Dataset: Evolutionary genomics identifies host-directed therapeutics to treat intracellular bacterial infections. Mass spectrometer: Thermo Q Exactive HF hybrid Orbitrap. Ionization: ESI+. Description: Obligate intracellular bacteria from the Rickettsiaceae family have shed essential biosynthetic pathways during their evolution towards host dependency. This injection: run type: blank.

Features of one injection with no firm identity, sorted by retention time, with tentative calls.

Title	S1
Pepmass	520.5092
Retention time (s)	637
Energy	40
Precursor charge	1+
55.0553=25.8 "C4H7+"
57.0347=6.3 "C3H5O+"
57.0709=11.5 "C4H9+"
67.0551=24.7 "C5H7+"
69.0711=20.7 "C5H9+"
71.0868=6.1 "C5H11+"
79.0554=20.7 "C6H7+"
81.0709=19.7 "C6H9+"
82.0661=16.2 "C5H8N+"
83.0865=12.1 "C6H11+"
88.1133=8.8 "C5H14N+"
89.0612=5.9
91.0557=5.7 "C7H7+"
93.0710=16.4 "C7H9+"
95.0867=19.2 "C7H11+"
97.1021=10.6 "C7H13+"
102.1287=24.3 "C6H16N+"
107.0861=9.4 "C8H11+"
109.1017=8.1 "C8H13+"
119.9112=5.1
121.1018=9.2 "C9H13+"
133.0864=4.8
135.1171=5.9 "C10H15+"
136.9420=4.8
252.2693=7.8 "C17H34N+"
264.2690=100.0
280.2654=20.5 "C18H34NO+"
282.2801=9.9 "C18H36NO+"
301.7774=19.2
301.8189=11.0
489.3075=6.1
502.4992=56.2
520.5104=67.3 "C34H66NO2+ (precursor)"
Assignment: Composition C34H66NO2+; not identified further.

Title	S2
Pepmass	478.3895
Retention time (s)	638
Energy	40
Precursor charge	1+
62.9462=8.5
88.1127=100.0 "C5H14N+"
102.1283=11.2 "C6H16N+"
163.8029=8.6
218.9801=9.0
301.7978=11.7
313.8131=9.2
Assignment: Ion formula probably C29H52NO4+. Class: Steroids and steroid derivatives.

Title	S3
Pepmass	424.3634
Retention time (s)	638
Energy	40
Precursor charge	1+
75.0686=5.6
84.0171=5.1
88.1129=100.0
89.0607=18.5
133.0863=11.0
239.1501=11.9 "C10H23O6+"
301.7830=20.4
339.1509=5.9
Assignment: Ion formula probably C22H50NO6+. Class: Organooxygen compounds.

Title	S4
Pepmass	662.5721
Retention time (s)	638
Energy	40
55.0552=14.5 "C4H7+"
57.0710=56.7 "C4H9+"
67.0553=32.0 "C5H7+"
69.0710=19.7 "C5H9+"
71.0866=20.1 "C5H11+"
79.0554=17.6 "C6H7+"
81.0708=42.3 "C6H9+"
85.1020=13.9 "C6H13+"
91.0553=32.7 "C7H7+"
93.0707=15.6 "C7H9+"
95.0865=20.5 "C7H11+"
102.1283=23.1
105.0710=14.9 "C8H9+"
119.0861=22.9 "C9H11+"
121.1023=15.1 "C9H13+"
133.1022=17.8 "C10H13+"
287.2373=13.8
301.7872=51.9
339.2915=23.3 "C21H39O3+"
341.3059=100.0
371.7608=12.1
396.8365=12.9
555.9536=12.9
Assignment: Composition C41H76NO5+; not identified further. Class: Glycerolipids.

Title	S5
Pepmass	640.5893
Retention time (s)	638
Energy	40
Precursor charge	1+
55.0553=28.3 "C4H7+"
57.0709=47.0 "C4H9+"
67.0554=31.1 "C5H7+"
69.0709=30.5 "C5H9+"
71.0864=30.7 "C5H11+"
81.0712=32.0 "C6H9+"
83.0866=33.2 "C6H11+"
85.1023=19.2 "C6H13+"
89.0607=13.1
95.0863=33.9 "C7H11+"
97.9197=14.2
102.1284=44.2
103.1321=16.2
126.8834=12.5
237.9141=14.4
301.7988=27.7
339.2895=48.3
341.3055=58.4
384.1380=16.6
605.5486=100.0
Assignment: Ion formula probably C39H78NO5+.

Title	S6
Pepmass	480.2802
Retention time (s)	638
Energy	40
69.0346=10.3 "C4H5O+"
113.0604=100.0 "C6H9O2+"
301.7818=5.3
Assignment: [M+NH4]+ of C22H38O10; best candidate, uncertain: C=C(C)C(=O)OCCOCCOCCOCCOCCOCCOCCOC(=O)C(=C)C. Class: Carboxylic acids and derivatives.
Possible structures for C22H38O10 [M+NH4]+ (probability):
- C=C(C)C(=O)OCCOCCOCCOCCOCCOCCOCCOC(=O)C(=C)C 0.55
- not listed 0.45

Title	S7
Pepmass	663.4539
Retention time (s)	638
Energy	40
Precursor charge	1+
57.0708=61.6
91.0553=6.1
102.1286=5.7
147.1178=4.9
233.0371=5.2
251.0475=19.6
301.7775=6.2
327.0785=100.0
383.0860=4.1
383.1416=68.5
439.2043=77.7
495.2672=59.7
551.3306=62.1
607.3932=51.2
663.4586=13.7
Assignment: Low-mass fragments fit 102.1286 C6H16N+, 91.0553 C7H7+. No confident formula. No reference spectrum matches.

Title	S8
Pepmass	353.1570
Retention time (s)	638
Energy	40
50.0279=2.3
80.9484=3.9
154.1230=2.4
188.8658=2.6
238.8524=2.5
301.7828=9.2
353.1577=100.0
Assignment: Composition C16H26NaO7+; not identified further. This ion alone may not settle the call.

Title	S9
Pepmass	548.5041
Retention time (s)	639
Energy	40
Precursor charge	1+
57.0710=7.6 "C4H9+"
88.1129=5.0
102.1286=5.9
107.0500=100.0 "C7H7O+"
141.1767=4.5
149.0605=41.6 "C9H9O2+"
163.1123=12.4 "C11H15O+"
167.0713=15.4 "C9H11O3+"
216.0886=5.6
219.1760=6.3 "C15H23O+"
301.7808=10.0
419.3532=10.3
Assignment: [M+NH4]+ of C35H62O3; probably Irganox 1076, CCCCCCCCCCCCCCCCCCOC(=O)CCc1cc(C(C)(C)C)c(O)c(C(C)(C)C)c1 or a near isomer. Class: Fatty Acyls.
Possible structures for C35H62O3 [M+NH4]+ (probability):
- Irganox 1076, CCCCCCCCCCCCCCCCCCOC(=O)CCc1cc(C(C)(C)C)c(O)c(C(C)(C)C)c1 0.80
- not listed 0.20

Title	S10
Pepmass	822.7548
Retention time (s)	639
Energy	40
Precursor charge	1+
57.0708=73.3 "C4H9+"
67.0552=50.1 "C5H7+"
69.0709=37.2 "C5H9+"
71.0865=51.1 "C5H11+"
81.0709=38.1 "C6H9+"
83.0861=20.9 "C6H11+"
93.0711=16.8 "C7H9+"
95.0863=57.3 "C7H11+"
109.1018=18.6 "C8H13+"
121.1015=21.1 "C9H13+"
216.0794=14.2
216.9220=13.3
301.8110=18.3
339.9583=14.3
522.0220=14.9
523.4729=45.0
549.4883=100.0
551.5021=40.8
577.5184=38.7
Assignment: Composition C51H100NO6+; not identified further. Class: Glycerolipids.

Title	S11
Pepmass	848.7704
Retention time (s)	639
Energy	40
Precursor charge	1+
67.0552=46.8 "C5H7+"
69.0708=39.8 "C5H9+"
71.0865=29.7 "C5H11+"
79.0552=17.2 "C6H7+"
81.0708=55.2 "C6H9+"
83.0865=28.5 "C6H11+"
85.1022=18.7 "C6H13+"
86.0481=8.3
93.0709=19.9 "C7H9+"
95.0863=39.6 "C7H11+"
97.1020=15.0 "C7H13+"
107.0864=8.9 "C8H11+"
109.1017=14.7 "C8H13+"
111.0813=11.8 "C7H11O+"
121.1017=21.6 "C9H13+"
123.1178=7.7 "C9H15+"
135.1177=20.6 "C10H15+"
137.1324=7.8 "C10H17+"
186.0599=8.1
301.7903=12.5
313.2745=9.6
346.0282=6.8
423.5118=8.0
549.4873=100.0
551.4998=12.9
575.5049=76.3
577.5209=81.1
603.5344=13.3
Assignment: Composition C53H102NO6+; not identified further. Class: Glycerolipids.

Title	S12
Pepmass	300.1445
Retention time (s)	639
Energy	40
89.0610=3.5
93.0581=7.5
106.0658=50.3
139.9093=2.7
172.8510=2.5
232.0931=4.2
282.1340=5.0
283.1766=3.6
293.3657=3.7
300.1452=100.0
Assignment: Ranked ion formulas (unconfirmed): C14H22NO6+ (score 0.78, explains 43%). If right, neutral C14H21NO6, [M+H]+. If C14H22NO6+: fragment formulas: 106.0658 C7H8N+, 89.0610 C4H9O2+. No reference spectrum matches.

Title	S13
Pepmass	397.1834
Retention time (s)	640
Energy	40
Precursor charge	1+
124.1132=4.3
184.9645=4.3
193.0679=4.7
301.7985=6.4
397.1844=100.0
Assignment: Composition C18H30NaO8+; not identified further. This ion alone may not settle the call.

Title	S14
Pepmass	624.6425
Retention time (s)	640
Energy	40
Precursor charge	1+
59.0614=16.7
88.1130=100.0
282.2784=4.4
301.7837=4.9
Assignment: Low-mass fragments fit 88.1130 C5H14N+. Ranked ion formulas (unconfirmed): C44H82N+ (score 0.20, explains 33%). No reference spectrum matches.

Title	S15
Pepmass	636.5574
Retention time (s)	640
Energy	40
55.0552=45.4 "C4H7+"
57.0709=67.8 "C4H9+"
67.0553=77.5 "C5H7+"
69.0708=60.5 "C5H9+"
71.0861=49.0 "C5H11+"
81.0706=80.1 "C6H9+"
95.0864=67.5 "C7H11+"
135.1170=57.5 "C10H15+"
155.1434=46.8 "C10H19O+"
204.2577=38.4
301.7998=76.1
339.2897=100.0
601.5239=96.8 "C39H69O4+ (H2O + NH3 lost)"
Assignment: Ion formula probably C39H74NO5+.
